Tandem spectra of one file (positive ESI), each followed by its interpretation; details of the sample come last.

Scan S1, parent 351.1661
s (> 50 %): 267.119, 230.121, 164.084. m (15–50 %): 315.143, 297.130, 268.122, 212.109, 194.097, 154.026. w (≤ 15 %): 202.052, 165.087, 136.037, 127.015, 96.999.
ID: Precursor loses 2 H2O to 315.143. Observed at 0.5 min.

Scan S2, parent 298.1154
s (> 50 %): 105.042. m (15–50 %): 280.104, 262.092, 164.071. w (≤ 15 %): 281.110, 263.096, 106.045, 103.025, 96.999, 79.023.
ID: Best ion formula, uncertain: C11H16N5O5+. Observed at 1.0 min.
Fragment ions: 280.104: C11H14N5O4+; 262.092: C11H12N5O3+; 164.071: C9H10NO2+

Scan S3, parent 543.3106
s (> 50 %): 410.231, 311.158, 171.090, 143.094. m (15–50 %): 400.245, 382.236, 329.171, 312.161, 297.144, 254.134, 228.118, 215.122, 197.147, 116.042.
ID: No annotation. Observed at 2.7 min.

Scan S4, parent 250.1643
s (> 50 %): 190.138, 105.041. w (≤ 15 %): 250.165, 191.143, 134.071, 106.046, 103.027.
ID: Best ion formula, uncertain: C11H24NO5+. A better scan would help confirm this. Observed at 3.2 min.
Candidates for C11H23NO5 [M+H]+, with the chance of each: 0.11 1-butyl-2,6-bis(hydroxymethyl)piperidine-3,4,5-triol, CCCCN1C(CO)C(O)C(O)C(O)C1CO; 0.89 none of these

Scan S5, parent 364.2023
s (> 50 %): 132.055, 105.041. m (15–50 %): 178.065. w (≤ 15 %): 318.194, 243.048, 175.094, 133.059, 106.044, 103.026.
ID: Best ion formula, uncertain: C22H26N3O2+. Observed at 3.3 min.
Fragment ions: 178.065: C13H8N+; 132.055: C7H6N3+

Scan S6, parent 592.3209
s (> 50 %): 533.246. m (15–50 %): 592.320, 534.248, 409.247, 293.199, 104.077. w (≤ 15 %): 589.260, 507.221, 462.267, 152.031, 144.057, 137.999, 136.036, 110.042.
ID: Precursor loses C3H9N to 533.246. Observed at 3.4 min.

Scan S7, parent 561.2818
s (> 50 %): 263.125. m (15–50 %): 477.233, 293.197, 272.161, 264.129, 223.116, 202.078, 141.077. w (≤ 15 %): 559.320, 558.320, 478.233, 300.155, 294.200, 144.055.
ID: Low-mass fragments fit 144.055 C8H6N3+. Observed at 3.5 min.

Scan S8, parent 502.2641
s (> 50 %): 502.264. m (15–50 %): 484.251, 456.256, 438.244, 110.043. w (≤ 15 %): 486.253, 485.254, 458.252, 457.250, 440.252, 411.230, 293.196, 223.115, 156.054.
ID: Precursor loses H2O to 484.251, CH2O2 to 456.256. Observed at 3.7 min.

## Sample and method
Species: Leratiomyces ceres
Acquired on: impact HD
Material: mushroom fruiting body tissue
Setting: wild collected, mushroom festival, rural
Extract: methanol
Project: Mount Pisgah Mushrooms 2019 Samples
